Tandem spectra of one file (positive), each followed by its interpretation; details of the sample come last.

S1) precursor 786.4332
68.0498 ... 5 C4H6N+; 70.0654 ... 100 C4H8N+; 71.0687 ... 4; 72.0810 ... 9 C4H10N+; 74.0603 ... 3; 84.0445 ... 7 C4H6NO+; 84.0809 ... 11 C5H10N+; 86.0601 ... 22 C4H8NO+; 86.0965 ... 33 C5H12N+; 101.0710 ... 5 C4H9N2O+; 110.0715 ... 4; 120.0809 ... 11 C8H10N+; 127.0866 ... 8 C6H11N2O+; 129.1024 ... 13 C6H13N2O+; 136.0761 ... 5 C8H10NO+; 143.0818 ... 11 C6H11N2O2+; 155.0817 ... 5 C7H11N2O2+; 171.0764 ... 9 C7H11N2O3+; 187.1078 ... 7 C8H15N2O3+
Annotation: Ion formula probably C46H56N7O5+. Confidence 0.55. Elutes at 156 s.

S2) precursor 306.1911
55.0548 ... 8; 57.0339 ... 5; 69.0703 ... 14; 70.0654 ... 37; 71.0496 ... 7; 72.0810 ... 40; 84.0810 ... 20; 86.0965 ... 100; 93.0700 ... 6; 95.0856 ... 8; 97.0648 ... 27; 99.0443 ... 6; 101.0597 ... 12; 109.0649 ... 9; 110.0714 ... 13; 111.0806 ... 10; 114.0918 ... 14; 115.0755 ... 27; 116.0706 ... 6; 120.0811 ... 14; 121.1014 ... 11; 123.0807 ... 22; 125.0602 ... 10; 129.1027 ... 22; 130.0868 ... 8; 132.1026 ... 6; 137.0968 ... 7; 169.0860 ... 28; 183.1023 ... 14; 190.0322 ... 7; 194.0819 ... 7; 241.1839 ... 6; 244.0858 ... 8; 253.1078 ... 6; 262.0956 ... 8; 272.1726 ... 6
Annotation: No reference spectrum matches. Tentative formulas, best first: C14H28NO6+ 0.50. Assuming C14H28NO6+: peaks explained: 137.0968 C9H13O+, 125.0602 C7H9O2+, 123.0807 C8H11O+, 121.1014 C9H13+, 115.0755 C6H11O2+, 111.0806 C7H11O+, 109.0649 C7H9O+, 101.0597 C5H9O2+, 99.0443 C5H7O2+, 97.0648 C6H9O+, 95.0856 C7H11+, 93.0700 C7H9+, 71.0496 C4H7O+, 69.0703 C5H9+, 57.0339 C3H5O+, 55.0548 C4H7+. Elutes at 159 s.

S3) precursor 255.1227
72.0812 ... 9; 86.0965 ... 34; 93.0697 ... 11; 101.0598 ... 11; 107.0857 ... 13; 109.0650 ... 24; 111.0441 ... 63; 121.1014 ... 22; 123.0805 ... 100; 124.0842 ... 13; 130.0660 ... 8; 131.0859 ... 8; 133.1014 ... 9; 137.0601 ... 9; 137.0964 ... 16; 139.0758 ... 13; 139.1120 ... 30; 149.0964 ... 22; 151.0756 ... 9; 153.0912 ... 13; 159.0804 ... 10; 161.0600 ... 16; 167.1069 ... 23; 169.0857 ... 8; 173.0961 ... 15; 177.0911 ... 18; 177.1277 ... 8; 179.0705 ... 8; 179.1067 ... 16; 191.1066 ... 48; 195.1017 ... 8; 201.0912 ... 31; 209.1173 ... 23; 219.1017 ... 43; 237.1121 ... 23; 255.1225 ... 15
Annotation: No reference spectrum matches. Formula: undetermined. Losses from the precursor: 2 H2O to 219.1017, 3 H2O to 201.0912, CH2O2 + H2O to 191.1066, C5H8O4 to 123.0805. Small ions: 149.0964 C10H13O+, 139.1120 C9H15O+, 137.0964 C9H13O+, 133.1014 C10H13+, 131.0859 C10H11+, 130.0660 C9H8N+, 123.0805 C8H11O+, 121.1014 C9H13+, 111.0441 C6H7O2+, 109.0650 C7H9O+, 107.0857 C8H11+, 101.0598 C5H9O2+, 93.0697 C7H9+, 86.0965 C5H12N+, 72.0812 C4H10N+. Elutes at 165 s.

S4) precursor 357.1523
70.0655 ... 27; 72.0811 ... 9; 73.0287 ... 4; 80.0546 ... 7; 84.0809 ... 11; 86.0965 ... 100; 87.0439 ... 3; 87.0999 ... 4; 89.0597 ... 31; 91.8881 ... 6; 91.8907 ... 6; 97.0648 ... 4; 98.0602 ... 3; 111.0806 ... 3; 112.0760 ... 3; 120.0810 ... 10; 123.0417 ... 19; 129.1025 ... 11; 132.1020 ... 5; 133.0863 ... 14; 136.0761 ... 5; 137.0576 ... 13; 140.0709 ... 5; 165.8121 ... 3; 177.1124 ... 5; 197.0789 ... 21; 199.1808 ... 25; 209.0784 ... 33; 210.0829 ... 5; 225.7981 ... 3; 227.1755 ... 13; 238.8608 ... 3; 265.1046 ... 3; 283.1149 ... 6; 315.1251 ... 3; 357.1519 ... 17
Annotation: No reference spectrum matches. Tentative formulas, best first: C13H21N6O6+ 0.09. Small ions: 140.0709 C7H10NO2+, 136.0761 C8H10NO+, 133.0863 C6H13O3+, 132.1020 C6H14NO2+, 129.1025 C6H13N2O+, 120.0810 C8H10N+, 89.0597 C4H9O2+, 86.0965 C5H12N+, 84.0809 C5H10N+, 72.0811 C4H10N+, 70.0655 C4H8N+. Elutes at 172 s.

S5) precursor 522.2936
65.9361 ... 3; 70.0654 ... 56 C4H8N+; 72.0810 ... 18 C4H10N+; 72.9426 ... 3; 84.0443 ... 5 C4H6NO+; 84.0809 ... 14 C5H10N+; 86.0965 ... 100 C5H12N+; 87.0996 ... 5; 91.8880 ... 4; 95.0686 ... 4; 97.0650 ... 4; 107.8829 ... 4; 110.0713 ... 14 C5H8N3+; 116.0708 ... 6 C5H10NO2+; 120.0810 ... 23 C8H10N+; 127.0868 ... 5 C6H11N2O+; 129.1024 ... 15 C6H13N2O+; 132.1021 ... 4 C6H14NO2+; 136.0762 ... 14 C8H10NO+; 143.1183 ... 23 C7H15N2O+; 153.8474 ... 4; 159.0920 ... 5 C10H11N2+; 171.1127 ... 14 C8H15N2O2+; 182.0811 ... 7 C9H12NO3+; 183.0852 ... 5; 200.0972 ... 4; 239.1025 ... 10 C11H15N2O4+; 352.1880 ... 6 C17H26N3O5+; 362.1057 ... 5
Annotation: Ion C25H40N5O7+, likely [M+H]+ of C25H39N5O7; structure open. Class: Polypeptides. This scan alone may not settle the call. Confidence 0.88. Elutes at 173 s.

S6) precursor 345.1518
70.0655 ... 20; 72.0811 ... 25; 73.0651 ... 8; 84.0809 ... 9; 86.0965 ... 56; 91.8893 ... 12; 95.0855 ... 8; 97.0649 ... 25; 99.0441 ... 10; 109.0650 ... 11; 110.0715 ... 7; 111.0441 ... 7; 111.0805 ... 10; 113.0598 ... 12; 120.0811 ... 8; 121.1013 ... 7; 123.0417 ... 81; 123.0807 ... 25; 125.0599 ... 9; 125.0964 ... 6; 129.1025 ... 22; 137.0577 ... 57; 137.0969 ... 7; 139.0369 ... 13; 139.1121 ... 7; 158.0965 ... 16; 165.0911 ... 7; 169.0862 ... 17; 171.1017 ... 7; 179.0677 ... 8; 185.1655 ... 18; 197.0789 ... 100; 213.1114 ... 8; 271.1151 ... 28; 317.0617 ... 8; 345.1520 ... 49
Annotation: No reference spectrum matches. Formula: undetermined. Small ions: 171.1017 C9H15O3+, 158.0965 C11H12N+, 139.1121 C9H15O+, 137.0969 C9H13O+, 129.1025 C6H13N2O+, 125.0964 C8H13O+, 125.0599 C7H9O2+, 123.0807 C8H11O+, 121.1013 C9H13+, 120.0811 C8H10N+, 113.0598 C6H9O2+, 111.0805 C7H11O+, 111.0441 C6H7O2+, 110.0715 C5H8N3+, 109.0650 C7H9O+, 99.0441 C5H7O2+, 97.0649 C6H9O+, 95.0855 C7H11+, 86.0965 C5H12N+, 84.0809 C5H10N+, 73.0651 C4H9O+, 72.0811 C4H10N+, 70.0655 C4H8N+. Elutes at 177 s.

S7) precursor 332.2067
74.0967 ... 5; 81.0701 ... 5 C6H9+; 83.0493 ... 4 C5H7O+; 86.0965 ... 11; 88.0757 ... 5; 91.8887 ... 10; 95.0492 ... 5 C6H7O+; 95.0855 ... 5 C7H11+; 97.0649 ... 19 C6H9O+; 99.0441 ... 15 C5H7O2+; 101.0597 ... 14 C5H9O2+; 107.0857 ... 6 C8H11+; 109.0648 ... 41 C7H9O+; 111.0442 ... 8 C6H7O2+; 111.0807 ... 22 C7H11O+; 113.0598 ... 30 C6H9O2+; 115.0755 ... 8 C6H11O2+; 121.1012 ... 5 C9H13+; 123.0805 ... 23 C8H11O+; 125.0963 ... 7 C8H13O+; 127.0756 ... 5 C7H11O2+; 131.0704 ... 6 C6H11O3+; 137.0964 ... 5 C9H13O+; 141.0912 ... 5 C8H13O2+; 146.0603 ... 11; 151.1120 ... 4 C10H15O+; 153.0912 ... 8 C9H13O2+; 169.0860 ... 100 C9H13O3+; 170.0895 ... 8; 171.1016 ... 5 C9H15O3+; 183.1016 ... 5 C10H15O3+; 191.1431 ... 6 C13H19O+; 251.1643 ... 6 C15H23O3+ loss of CH7NO3; 279.1603 ... 5 C16H23O4+ loss of 2 H2O + NH3; 297.1693 ... 7 C16H25O5+ loss of H2O + NH3; 299.1492 ... 7
Annotation: Ion C16H30NO6+, likely [M+NH4]+ of C16H26O6; structure open. Confidence 0.88. Elutes at 178 s.

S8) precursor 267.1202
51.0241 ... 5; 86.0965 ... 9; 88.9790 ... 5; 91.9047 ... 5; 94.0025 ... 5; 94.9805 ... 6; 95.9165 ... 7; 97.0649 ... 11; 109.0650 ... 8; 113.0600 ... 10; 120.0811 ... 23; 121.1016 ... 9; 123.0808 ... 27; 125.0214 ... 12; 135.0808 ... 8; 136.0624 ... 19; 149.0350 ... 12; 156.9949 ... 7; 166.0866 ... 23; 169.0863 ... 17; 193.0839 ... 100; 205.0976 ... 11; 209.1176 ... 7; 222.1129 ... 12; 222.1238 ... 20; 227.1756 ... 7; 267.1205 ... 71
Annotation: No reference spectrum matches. Formula: undetermined. Small ions: 123.0808 C8H11O+, 121.1016 C9H13+, 120.0811 C8H10N+, 113.0600 C6H9O2+, 109.0650 C7H9O+, 97.0649 C6H9O+, 86.0965 C5H12N+. Elutes at 179 s.

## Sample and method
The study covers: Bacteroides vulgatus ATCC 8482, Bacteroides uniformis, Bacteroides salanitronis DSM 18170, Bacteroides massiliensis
Acquired on: Q Exactive
Preparation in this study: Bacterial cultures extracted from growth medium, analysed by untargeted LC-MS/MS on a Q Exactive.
Material: bacterial culture
Time: 72 h
Strain: Fusobacterium mortiferum
Treatment: bile acids added
Study: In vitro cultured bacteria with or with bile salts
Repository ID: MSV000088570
